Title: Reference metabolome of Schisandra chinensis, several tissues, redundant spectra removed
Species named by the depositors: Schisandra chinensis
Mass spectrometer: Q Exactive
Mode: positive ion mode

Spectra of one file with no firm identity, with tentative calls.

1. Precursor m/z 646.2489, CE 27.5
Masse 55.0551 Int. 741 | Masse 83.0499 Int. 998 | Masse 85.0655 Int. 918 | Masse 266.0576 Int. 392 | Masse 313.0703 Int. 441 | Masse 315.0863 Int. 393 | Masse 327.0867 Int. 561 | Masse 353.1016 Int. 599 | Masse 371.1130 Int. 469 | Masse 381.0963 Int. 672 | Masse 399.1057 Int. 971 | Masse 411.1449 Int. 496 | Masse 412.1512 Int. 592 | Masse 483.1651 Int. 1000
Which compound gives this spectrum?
No confident match or formula.

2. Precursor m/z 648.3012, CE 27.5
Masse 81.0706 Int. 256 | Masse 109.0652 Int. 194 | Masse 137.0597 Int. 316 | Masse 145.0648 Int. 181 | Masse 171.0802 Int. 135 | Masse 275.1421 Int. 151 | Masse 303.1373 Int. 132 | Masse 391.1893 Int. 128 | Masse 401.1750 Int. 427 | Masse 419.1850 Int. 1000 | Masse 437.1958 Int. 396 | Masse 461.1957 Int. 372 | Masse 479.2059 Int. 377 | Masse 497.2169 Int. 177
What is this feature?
Ion C33H46NO12+, likely [M+NH4]+ of C33H42O12; structure open.

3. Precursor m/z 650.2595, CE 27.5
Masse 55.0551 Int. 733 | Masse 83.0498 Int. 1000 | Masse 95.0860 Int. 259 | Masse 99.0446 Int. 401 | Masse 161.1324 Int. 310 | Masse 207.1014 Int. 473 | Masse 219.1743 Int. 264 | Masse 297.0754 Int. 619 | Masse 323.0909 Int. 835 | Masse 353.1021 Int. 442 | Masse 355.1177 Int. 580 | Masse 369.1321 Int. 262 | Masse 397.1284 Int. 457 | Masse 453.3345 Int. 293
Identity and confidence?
Fragments with one fitting formula: 161.1324 C12H17+, 99.0446 C5H7O2+, 95.0860 C7H11+, 83.0498 C5H7O+.

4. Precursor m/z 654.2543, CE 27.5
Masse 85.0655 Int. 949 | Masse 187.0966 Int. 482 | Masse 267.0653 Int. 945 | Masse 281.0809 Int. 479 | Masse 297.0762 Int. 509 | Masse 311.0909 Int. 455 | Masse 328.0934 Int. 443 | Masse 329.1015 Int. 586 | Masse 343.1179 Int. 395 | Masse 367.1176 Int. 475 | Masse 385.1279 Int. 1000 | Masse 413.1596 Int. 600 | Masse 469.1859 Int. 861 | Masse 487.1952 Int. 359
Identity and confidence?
Not annotated.

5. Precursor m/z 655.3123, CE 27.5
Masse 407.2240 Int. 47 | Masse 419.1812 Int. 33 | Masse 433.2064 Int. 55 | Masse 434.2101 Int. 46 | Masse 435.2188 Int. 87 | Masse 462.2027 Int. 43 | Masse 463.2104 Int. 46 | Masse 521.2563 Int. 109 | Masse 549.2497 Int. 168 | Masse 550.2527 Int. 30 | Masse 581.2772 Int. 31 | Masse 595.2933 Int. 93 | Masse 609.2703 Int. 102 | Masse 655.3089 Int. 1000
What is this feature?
Precursor loses C2H6O to 609.2703, C2H4O2 to 595.2933.

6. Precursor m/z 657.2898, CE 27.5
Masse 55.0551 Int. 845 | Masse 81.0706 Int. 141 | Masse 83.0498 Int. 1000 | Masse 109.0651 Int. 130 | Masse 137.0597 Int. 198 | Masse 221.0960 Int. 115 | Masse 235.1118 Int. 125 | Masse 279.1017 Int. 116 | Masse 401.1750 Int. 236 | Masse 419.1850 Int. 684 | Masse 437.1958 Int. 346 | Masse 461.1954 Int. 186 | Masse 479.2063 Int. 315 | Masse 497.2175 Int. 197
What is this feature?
[M+H]+ of C35H44O12; a weak lead is CC=C(C)C(=O)OC1CC2C(C)(C)OC3CC(=O)OC32CC2(O)CC(OC(C)=O)C34OC(C5C=C(C)C(=O)O5)C(C)C3CC3OC34C12 or something close to it.
Ranked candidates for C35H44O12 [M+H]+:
  CC=C(C)C(=O)OC1CC2C(C)(C)OC3CC(=O)OC32CC2(O)CC(OC(C)=O)C34OC(C5C=C(C)C(=O)O5)C(C)C3CC3OC34C12 (31%)
  not listed (69%)
Assigned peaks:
  55.0551 C4H7+
  81.0706 C6H9+
  83.0498 C5H7O+
  109.0651 C7H9O+
  137.0597 C8H9O2+
  221.0960 C16H13O+
  235.1118 C17H15O+
  279.1017 C18H15O3+
  401.1750 C26H25O4+
  419.1850 C26H27O5+
  437.1958 C26H29O6+
  461.1954 C28H29O6+
  479.2063 C28H31O7+
  497.2175 C28H33O8+

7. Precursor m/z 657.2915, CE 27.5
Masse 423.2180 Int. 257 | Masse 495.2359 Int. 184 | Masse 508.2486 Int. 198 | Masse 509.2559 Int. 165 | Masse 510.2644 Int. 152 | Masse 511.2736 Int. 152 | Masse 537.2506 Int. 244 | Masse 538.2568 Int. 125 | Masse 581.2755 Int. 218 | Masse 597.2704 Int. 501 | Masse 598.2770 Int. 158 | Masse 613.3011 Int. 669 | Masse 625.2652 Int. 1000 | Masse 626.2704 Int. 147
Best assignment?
Ion C36H41N4O8+, likely [M+H]+ of C36H40N4O8; structure open.
Assigned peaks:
  495.2359 C27H33N3O6+•
  508.2486 C33H34NO4+
  510.2644 C33H36NO4+
  511.2736 C33H37NO4+•
  581.2755 C34H37N4O5+ (loss of C2H4O3)
  597.2704 C34H37N4O6+ (loss of C2H4O2)
  625.2652 C35H37N4O7+ (loss of CH4O)

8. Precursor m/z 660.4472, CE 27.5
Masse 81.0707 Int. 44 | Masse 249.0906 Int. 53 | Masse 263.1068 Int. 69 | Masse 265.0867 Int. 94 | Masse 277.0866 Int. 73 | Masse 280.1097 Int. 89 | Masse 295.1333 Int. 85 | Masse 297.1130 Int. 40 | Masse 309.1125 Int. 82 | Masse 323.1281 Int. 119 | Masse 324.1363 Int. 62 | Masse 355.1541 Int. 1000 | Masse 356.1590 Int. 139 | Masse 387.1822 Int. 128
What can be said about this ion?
Tentative composition C38H62NO8+.
Assigned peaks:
  81.0707 C6H9+
  249.0906 C17H13O2+
  263.1068 C18H15O2+
  265.0867 C17H13O3+
  277.0866 C18H13O3+
  295.1333 C19H19O3+
  297.1130 C18H17O4+
  309.1125 C19H17O4+
  323.1281 C20H19O4+
  355.1541 C21H23O5+

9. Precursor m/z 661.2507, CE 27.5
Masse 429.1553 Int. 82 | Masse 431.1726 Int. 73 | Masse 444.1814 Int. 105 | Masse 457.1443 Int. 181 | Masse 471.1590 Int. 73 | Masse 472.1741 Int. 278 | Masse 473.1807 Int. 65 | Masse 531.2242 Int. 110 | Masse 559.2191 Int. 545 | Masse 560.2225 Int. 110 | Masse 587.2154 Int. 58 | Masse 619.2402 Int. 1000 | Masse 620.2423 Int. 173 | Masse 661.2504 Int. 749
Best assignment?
Ranked ion formulas (unconfirmed): C34H37N4O10+, score 0.29. Precursor loses C2H2O to 619.2402.

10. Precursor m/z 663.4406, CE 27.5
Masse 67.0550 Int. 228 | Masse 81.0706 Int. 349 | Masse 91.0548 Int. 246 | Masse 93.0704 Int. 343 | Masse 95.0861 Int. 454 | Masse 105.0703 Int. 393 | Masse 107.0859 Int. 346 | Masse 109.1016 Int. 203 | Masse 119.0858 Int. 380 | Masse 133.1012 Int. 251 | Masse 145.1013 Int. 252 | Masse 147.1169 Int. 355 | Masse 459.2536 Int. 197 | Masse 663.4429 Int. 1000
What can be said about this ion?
Ranked ion formulas (unconfirmed): C45H59O4+, score 0.78. The first would be C45H58O4 as [M+H]+. Under C45H59O4+: fragment formulas: 459.2536 C30H35O4+, 147.1169 C11H15+, 145.1013 C11H13+, 133.1012 C10H13+, 119.0858 C9H11+, 109.1016 C8H13+, 107.0859 C8H11+, 105.0703 C8H9+, 95.0861 C7H11+, 93.0704 C7H9+, 91.0548 C7H7+, 81.0706 C6H9+, 67.0550 C5H7+.

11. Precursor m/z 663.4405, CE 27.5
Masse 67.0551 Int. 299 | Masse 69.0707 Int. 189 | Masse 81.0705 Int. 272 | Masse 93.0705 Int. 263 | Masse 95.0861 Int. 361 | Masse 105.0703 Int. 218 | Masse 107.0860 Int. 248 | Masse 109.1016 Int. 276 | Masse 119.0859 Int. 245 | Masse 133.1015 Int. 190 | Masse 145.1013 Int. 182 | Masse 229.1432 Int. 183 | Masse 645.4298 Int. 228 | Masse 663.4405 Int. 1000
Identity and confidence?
Precursor loses H2O to 645.4298. Fragments with one fitting formula: 145.1013 C11H13+, 133.1015 C10H13+, 119.0859 C9H11+, 109.1016 C8H13+, 107.0860 C8H11+, 105.0703 C8H9+, 95.0861 C7H11+, 93.0705 C7H9+.

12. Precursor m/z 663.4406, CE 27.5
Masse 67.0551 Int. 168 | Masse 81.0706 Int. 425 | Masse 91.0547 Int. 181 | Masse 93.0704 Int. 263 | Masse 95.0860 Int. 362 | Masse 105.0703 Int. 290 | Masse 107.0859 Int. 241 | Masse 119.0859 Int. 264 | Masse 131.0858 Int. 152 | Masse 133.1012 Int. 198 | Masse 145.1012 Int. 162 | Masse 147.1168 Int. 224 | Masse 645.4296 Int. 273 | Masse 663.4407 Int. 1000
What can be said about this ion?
Precursor loses H2O to 645.4296. Fragments with one fitting formula: 147.1168 C11H15+, 145.1012 C11H13+, 133.1012 C10H13+, 131.0858 C10H11+, 119.0859 C9H11+, 107.0859 C8H11+, 105.0703 C8H9+, 95.0860 C7H11+, 93.0704 C7H9+, 91.0547 C7H7+. Commonly read as 91.0547 (benzyl or tropylium), though other structures fit.

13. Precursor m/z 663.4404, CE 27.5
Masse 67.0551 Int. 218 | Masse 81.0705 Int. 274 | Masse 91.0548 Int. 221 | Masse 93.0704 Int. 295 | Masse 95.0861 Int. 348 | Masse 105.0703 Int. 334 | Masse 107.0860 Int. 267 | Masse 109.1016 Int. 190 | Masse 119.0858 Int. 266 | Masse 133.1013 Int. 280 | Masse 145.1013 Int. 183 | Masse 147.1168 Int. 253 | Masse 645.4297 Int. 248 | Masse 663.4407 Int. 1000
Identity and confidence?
Ranked ion formulas (unconfirmed): C45H59O4+, score 0.80. The first would be C45H58O4 as [M+H]+. Under C45H59O4+: fragment formulas: 645.4297 C45H57O3+, 147.1168 C11H15+, 145.1013 C11H13+, 133.1013 C10H13+, 119.0858 C9H11+, 109.1016 C8H13+, 107.0860 C8H11+, 105.0703 C8H9+, 95.0861 C7H11+, 93.0704 C7H9+, 91.0548 C7H7+, 81.0705 C6H9+, 67.0551 C5H7+. Precursor loses H2O to 645.4297.

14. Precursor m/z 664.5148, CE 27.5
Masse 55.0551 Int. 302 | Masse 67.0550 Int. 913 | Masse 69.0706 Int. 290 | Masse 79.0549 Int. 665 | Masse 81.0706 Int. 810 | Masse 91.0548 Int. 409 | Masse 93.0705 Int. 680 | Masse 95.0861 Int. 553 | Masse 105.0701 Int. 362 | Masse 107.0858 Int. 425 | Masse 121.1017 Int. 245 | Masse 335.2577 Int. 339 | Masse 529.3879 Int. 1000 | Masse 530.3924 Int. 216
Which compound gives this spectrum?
Tentative composition C39H70NO7+.
Assigned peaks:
  55.0551 C4H7+
  67.0550 C5H7+
  69.0706 C5H9+
  79.0549 C6H7+
  81.0706 C6H9+
  91.0548 C7H7+
  93.0705 C7H9+
  95.0861 C7H11+
  105.0701 C8H9+
  107.0858 C8H11+
  121.1017 C9H13+
  335.2577 C21H35O3+

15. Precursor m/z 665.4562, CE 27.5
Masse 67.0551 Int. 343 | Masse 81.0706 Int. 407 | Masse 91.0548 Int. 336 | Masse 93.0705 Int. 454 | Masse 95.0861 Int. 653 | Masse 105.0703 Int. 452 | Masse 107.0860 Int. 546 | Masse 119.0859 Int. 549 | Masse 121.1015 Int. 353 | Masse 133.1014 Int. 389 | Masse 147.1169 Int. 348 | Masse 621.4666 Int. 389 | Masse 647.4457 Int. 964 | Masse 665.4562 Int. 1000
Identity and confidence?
Ranked ion formulas (unconfirmed): C45H61O4+, score 0.89. The first would be C45H60O4 as [M+H]+. Under C45H61O4+: peaks explained: 647.4457 C45H59O3+, 621.4666 C44H61O2+, 147.1169 C11H15+, 133.1014 C10H13+, 121.1015 C9H13+, 119.0859 C9H11+, 107.0860 C8H11+, 105.0703 C8H9+, 95.0861 C7H11+, 93.0705 C7H9+, 91.0548 C7H7+, 81.0706 C6H9+, 67.0551 C5H7+. Precursor loses H2O to 647.4457, CO2 to 621.4666.

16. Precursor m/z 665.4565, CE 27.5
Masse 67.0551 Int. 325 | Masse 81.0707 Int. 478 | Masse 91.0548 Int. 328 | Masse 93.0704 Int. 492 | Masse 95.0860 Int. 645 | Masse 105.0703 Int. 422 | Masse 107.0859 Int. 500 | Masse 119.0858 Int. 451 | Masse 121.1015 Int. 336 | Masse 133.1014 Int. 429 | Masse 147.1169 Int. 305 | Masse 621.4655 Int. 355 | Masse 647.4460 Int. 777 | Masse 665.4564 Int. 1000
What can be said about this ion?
Ranked ion formulas (unconfirmed): C45H61O4+, score 0.89. The first would be C45H60O4 as [M+H]+. Under C45H61O4+: peaks explained: 647.4460 C45H59O3+, 147.1169 C11H15+, 133.1014 C10H13+, 121.1015 C9H13+, 119.0858 C9H11+, 107.0859 C8H11+, 105.0703 C8H9+, 95.0860 C7H11+, 93.0704 C7H9+, 91.0548 C7H7+, 81.0707 C6H9+, 67.0551 C5H7+. Precursor loses H2O to 647.4460.

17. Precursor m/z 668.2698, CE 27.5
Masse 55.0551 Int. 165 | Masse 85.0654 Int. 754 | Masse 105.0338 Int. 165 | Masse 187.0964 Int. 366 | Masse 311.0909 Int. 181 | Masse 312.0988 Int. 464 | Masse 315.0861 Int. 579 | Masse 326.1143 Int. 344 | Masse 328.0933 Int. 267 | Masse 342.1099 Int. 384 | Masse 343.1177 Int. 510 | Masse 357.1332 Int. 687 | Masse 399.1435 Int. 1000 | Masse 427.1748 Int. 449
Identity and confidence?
Fragments with one fitting formula: 85.0654 C5H9O+.

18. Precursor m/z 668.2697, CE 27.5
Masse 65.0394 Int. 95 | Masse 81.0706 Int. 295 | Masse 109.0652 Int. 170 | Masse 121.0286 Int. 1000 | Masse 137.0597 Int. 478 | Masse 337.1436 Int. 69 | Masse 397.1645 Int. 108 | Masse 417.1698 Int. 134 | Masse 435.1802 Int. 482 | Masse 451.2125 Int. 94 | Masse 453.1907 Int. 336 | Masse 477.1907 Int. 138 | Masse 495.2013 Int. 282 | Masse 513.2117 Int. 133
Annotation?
Tentative composition C35H42NO12+.
Assigned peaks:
  65.0394 C5H5+
  81.0706 C6H9+
  109.0652 C7H9O+
  121.0286 C7H5O2+
  137.0597 C8H9O2+
  337.1436 C21H21O4+
  397.1645 C23H25O6+
  417.1698 C26H25O5+
  435.1802 C26H27O6+
  451.2125 C27H31O6+
  453.1907 C26H29O7+
  477.1907 C28H29O7+
  495.2013 C28H31O8+
  513.2117 C28H33O9+

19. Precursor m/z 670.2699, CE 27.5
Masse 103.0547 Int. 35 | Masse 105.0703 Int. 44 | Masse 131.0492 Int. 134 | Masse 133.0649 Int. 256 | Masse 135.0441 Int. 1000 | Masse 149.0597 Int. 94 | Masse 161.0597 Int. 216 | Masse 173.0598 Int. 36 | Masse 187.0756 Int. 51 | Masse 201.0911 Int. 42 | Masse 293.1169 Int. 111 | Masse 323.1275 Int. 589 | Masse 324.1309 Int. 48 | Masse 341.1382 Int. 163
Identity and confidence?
Ion C31H44NO15+, likely [M+NH4]+ of C31H40O15; structure open.
Ranked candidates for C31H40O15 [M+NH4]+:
  OCC(Cc1ccc2c(c1)OCO2)C(COC1OC(COC2OC(CO)C(O)C2O)C(O)C(O)C1O)Cc1ccc2c(c1)OCO2 (10%)
  COc1cc(C2Oc3c(OC)cc(C=CCO)cc3C2CO)ccc1OC1OC(CO)C(O)C(O)C1OC1OCC(O)(CO)C1O (7%)
  not listed (83%)
Assigned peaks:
  105.0703 C8H9+
  131.0492 C9H7O+
  133.0649 C9H9O+
  135.0441 C8H7O2+
  149.0597 C9H9O2+
  161.0597 C10H9O2+
  187.0756 C12H11O2+
  201.0911 C13H13O2+
  293.1169 C19H17O3+
  323.1275 C20H19O4+
  341.1382 C20H21O5+

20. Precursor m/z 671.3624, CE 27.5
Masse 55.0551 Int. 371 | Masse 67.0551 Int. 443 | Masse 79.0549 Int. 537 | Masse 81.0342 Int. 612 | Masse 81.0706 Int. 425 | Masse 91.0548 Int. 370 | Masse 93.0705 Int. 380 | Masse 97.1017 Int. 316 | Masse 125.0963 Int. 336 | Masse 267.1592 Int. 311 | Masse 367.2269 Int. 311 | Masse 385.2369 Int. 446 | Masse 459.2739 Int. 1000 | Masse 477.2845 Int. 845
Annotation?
Ion C34H55O13+, likely [M+H]+ of C34H54O13; structure open.
Assigned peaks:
  55.0551 C4H7+
  67.0551 C5H7+
  79.0549 C6H7+
  81.0342 C5H5O+
  81.0706 C6H9+
  91.0548 C7H7+
  93.0705 C7H9+
  97.1017 C7H13+
  125.0963 C8H13O+
  267.1592 C15H23O4+
  367.2269 C24H31O3+
  385.2369 C24H33O4+
  459.2739 C27H39O6+
  477.2845 C27H41O7+

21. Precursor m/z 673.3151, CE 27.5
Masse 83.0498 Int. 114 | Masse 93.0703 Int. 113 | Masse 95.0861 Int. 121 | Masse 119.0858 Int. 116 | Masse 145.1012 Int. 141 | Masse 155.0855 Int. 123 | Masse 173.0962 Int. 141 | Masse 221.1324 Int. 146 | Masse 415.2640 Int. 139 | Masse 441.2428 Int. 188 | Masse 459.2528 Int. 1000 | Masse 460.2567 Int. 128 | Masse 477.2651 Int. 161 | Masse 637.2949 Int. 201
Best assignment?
Precursor loses 2 H2O to 637.2949. Fragments with one fitting formula: 155.0855 C12H11+, 145.1012 C11H13+, 119.0858 C9H11+, 95.0861 C7H11+, 93.0703 C7H9+.

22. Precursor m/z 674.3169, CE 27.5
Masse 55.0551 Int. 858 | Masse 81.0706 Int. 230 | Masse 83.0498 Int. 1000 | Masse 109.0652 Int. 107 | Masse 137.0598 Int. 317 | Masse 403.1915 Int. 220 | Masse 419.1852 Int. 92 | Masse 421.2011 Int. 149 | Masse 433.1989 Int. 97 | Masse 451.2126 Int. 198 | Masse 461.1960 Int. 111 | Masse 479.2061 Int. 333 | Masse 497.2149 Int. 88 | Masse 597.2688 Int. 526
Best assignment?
Ion C35H48NO12+, likely [M+NH4]+ of C35H44O12; structure open.
Assigned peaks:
  55.0551 C4H7+
  81.0706 C6H9+
  83.0498 C5H7O+
  109.0652 C7H9O+
  137.0598 C8H9O2+
  403.1915 C26H27O4+
  419.1852 C26H27O5+
  421.2011 C26H29O5+
  451.2126 C27H31O6+
  479.2061 C28H31O7+
  597.2688 C33H41O10+ (loss of C2H7NO2)

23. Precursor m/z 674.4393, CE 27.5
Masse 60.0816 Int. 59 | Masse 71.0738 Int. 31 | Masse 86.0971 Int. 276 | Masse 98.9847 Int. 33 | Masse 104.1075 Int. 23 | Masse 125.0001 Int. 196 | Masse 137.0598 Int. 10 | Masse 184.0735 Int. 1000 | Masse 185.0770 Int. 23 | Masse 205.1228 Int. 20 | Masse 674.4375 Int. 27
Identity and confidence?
Tentative composition C35H65NO9P+.
Assigned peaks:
  60.0816 C3H10N+
  86.0971 C5H12N+
  125.0001 C2H6O4P+
  184.0735 C5H15NO4P+
  674.4375 C35H65NO9P+ (precursor)

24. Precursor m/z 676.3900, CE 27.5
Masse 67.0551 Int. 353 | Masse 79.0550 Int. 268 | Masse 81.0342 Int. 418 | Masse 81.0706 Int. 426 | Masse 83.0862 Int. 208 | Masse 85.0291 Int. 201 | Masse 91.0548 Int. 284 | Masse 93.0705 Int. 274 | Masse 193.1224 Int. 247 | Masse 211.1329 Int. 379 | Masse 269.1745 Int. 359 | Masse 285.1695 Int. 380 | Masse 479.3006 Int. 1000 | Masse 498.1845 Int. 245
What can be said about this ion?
Ion C33H58NO13+, likely [M+NH4]+ of C33H54O13; structure open.
Assigned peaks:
  67.0551 C5H7+
  79.0550 C6H7+
  81.0342 C5H5O+
  81.0706 C6H9+
  83.0862 C6H11+
  85.0291 C4H5O2+
  91.0548 C7H7+
  93.0705 C7H9+
  193.1224 C12H17O2+
  211.1329 C12H19O3+
  269.1745 C15H25O4+
  285.1695 C15H25O5+
  479.3006 C27H43O7+

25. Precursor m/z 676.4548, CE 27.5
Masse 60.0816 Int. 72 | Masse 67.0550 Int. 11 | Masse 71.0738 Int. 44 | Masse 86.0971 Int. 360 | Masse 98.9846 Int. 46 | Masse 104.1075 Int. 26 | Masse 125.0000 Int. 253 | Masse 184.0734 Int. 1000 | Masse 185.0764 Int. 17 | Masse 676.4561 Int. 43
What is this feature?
Tentative composition C35H67NO9P+.
Assigned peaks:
  60.0816 C3H10N+
  86.0971 C5H12N+
  98.9846 H4O4P+
  125.0000 C2H6O4P+
  184.0734 C5H15NO4P+
  676.4561 C35H67NO9P+ (precursor)

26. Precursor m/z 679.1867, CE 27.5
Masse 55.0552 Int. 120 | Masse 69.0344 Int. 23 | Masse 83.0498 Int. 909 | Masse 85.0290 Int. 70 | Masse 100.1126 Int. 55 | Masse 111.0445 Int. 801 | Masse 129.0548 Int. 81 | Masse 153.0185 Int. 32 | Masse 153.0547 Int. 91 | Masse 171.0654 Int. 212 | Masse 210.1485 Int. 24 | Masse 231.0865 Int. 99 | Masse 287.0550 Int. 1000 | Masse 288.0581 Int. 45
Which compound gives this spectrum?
[M+H]+ of C31H34O17; a weak lead is CC(=O)OC1C(C)OC(Oc2c(-c3ccc(O)cc3)oc3cc(OC4OC(CO)C(O)C(O)C4O)cc(O)c3c2=O)C(OC(C)=O)C1O or something close to it.
Assigned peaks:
  55.0552 C4H7+
  83.0498 C5H7O+
  85.0290 C4H5O2+
  111.0445 C6H7O2+
  129.0548 C6H9O3+
  153.0547 C8H9O3+
  171.0654 C8H11O4+
  231.0865 C10H15O6+
  287.0550 C15H11O6+

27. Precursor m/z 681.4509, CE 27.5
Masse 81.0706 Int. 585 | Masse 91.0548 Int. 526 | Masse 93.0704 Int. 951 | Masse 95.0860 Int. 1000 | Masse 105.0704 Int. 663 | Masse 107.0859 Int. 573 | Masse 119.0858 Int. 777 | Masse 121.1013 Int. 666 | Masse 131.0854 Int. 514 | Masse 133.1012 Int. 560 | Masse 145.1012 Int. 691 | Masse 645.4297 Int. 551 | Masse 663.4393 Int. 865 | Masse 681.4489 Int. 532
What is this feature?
Precursor loses 2 H2O to 645.4297. Fragments with one fitting formula: 145.1012 C11H13+, 133.1012 C10H13+, 131.0854 C10H11+, 121.1013 C9H13+, 119.0858 C9H11+, 107.0859 C8H11+, 105.0704 C8H9+, 95.0860 C7H11+, 93.0704 C7H9+, 91.0548 C7H7+. Commonly read as 91.0548 (benzyl or tropylium), though other structures fit.

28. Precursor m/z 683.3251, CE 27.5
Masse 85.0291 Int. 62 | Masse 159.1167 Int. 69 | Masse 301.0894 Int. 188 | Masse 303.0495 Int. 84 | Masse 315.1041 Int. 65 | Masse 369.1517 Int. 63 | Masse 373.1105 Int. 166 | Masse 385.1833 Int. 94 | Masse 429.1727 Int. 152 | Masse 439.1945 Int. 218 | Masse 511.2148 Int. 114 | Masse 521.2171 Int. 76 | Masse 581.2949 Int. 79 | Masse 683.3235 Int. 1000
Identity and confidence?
Fragments with one fitting formula: 159.1167 C12H15+.

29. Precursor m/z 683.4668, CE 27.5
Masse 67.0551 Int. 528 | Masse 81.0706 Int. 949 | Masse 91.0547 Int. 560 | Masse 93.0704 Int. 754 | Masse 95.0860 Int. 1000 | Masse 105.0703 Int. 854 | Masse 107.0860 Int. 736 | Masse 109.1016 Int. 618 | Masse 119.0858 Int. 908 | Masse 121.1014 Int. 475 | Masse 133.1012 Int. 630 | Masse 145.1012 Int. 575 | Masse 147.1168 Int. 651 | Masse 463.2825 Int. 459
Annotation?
Fragments with one fitting formula: 147.1168 C11H15+, 145.1012 C11H13+, 133.1012 C10H13+, 121.1014 C9H13+, 119.0858 C9H11+, 109.1016 C8H13+, 107.0860 C8H11+, 105.0703 C8H9+, 95.0860 C7H11+, 93.0704 C7H9+, 91.0547 C7H7+. Commonly read as 91.0547 (benzyl or tropylium), though other structures fit.
